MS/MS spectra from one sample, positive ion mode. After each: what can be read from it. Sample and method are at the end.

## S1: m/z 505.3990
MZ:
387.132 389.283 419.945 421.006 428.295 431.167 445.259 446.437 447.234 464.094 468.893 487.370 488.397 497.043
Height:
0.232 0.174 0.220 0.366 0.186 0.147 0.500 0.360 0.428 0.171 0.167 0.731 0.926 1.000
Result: Best ion formula, uncertain: C30H53N2O4+. A better scan would help confirm this. It comes off at 1903 s.

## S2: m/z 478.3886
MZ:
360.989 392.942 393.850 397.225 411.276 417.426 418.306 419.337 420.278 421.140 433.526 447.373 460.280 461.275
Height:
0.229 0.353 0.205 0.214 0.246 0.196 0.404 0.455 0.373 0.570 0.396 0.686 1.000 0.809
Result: Best ion formula, uncertain: C29H52NO4+. Much of the strong signal is not assigned to this ion. It comes off at 1926 s.

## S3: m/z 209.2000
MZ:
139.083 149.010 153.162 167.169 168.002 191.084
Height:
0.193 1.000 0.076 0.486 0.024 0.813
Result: Best ion formula, uncertain: C13H25N2+. A better scan would help confirm this. Much of the strong signal is not assigned to this ion. It comes off at 1920 s.

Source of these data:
Instrument: LTQ Velos ETD
Study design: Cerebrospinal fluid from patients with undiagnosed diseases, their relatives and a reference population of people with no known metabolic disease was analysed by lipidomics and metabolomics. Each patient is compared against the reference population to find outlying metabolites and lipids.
Method: LC-MS/MS lipidomics, positive mode
Run type: pooled QC
Study: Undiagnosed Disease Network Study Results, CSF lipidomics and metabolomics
